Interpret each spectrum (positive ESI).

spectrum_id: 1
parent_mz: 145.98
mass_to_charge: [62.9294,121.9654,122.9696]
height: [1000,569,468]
Reads as inorganic or metal-containing ion. (p = 0.80). Elutes at 0.9 min.

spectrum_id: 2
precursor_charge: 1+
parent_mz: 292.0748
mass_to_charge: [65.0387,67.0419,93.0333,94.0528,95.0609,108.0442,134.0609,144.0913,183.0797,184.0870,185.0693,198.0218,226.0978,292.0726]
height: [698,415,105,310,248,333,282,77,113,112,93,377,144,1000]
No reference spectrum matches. Formula: undetermined. Small ions: 108.0442 C6H6NO+, 93.0333 C6H5O+, 65.0387 C5H5+. Elutes at 1.7 min.

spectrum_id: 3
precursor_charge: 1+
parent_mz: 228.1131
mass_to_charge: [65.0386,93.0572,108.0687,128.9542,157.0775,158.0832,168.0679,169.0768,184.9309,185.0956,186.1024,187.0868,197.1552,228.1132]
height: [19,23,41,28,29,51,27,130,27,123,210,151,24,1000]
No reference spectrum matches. Formula: undetermined. Small ions: 65.0386 C5H5+. Elutes at 2.8 min.

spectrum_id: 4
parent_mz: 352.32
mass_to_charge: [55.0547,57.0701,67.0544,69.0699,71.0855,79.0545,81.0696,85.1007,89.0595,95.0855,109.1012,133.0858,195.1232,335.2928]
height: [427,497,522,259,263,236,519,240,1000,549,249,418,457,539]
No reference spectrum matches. Formula: undetermined. Small ions: 95.0855 C7H11+, 89.0595 C4H9O2+, 81.0696 C6H9+, 67.0544 C5H7+, 57.0701 C4H9+. Possible markers: 89.0595 (polyethylene glycol unit). Elutes at 3.6 min.

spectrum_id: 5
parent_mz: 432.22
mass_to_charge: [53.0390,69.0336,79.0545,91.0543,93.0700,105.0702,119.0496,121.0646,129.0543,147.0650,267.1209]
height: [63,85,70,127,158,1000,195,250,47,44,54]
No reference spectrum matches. Formula: undetermined. Small ions: 121.0646 C8H9O+, 105.0702 C8H9+, 93.0700 C7H9+, 91.0543 C7H7+, 69.0336 C4H5O+. Elutes at 3.7 min.

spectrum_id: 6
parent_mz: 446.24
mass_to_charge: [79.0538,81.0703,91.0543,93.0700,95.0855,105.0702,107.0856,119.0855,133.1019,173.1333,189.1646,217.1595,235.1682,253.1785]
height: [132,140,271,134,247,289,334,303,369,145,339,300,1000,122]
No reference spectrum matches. Formula: undetermined. Small ions: 119.0855 C9H11+, 107.0856 C8H11+, 105.0702 C8H9+, 95.0855 C7H11+, 91.0543 C7H7+. Possible markers: 91.0543 (benzyl or tropylium). Elutes at 3.8 min.

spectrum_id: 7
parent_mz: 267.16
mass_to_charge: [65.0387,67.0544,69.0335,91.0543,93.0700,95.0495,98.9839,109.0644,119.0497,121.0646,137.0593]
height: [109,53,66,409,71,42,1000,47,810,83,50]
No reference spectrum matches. Formula: undetermined. Small ions: 121.0646 C8H9O+, 93.0700 C7H9+, 91.0543 C7H7+, 69.0335 C4H5O+, 65.0387 C5H5+. Possible markers: 91.0543 (benzyl or tropylium). Elutes at 3.8 min.

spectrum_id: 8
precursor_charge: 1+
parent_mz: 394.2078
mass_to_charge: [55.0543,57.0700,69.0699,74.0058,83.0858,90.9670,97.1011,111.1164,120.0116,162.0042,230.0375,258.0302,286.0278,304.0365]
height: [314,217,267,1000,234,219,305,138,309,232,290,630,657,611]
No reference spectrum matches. Formula: undetermined. Small ions: 97.1011 C7H13+, 83.0858 C6H11+, 69.0699 C5H9+, 57.0700 C4H9+, 55.0543 C4H7+. Elutes at 3.9 min.

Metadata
Sample origin: Homo sapiens
Instrument: Q Exactive
Smoking: NonSmoker
Material: urine
Clinical group: resistant hypertension patients
Method: pHILIC, Q Exactive, positive mode MS/MS
Extract: chloroform/methanol/water (1:3:1)
Data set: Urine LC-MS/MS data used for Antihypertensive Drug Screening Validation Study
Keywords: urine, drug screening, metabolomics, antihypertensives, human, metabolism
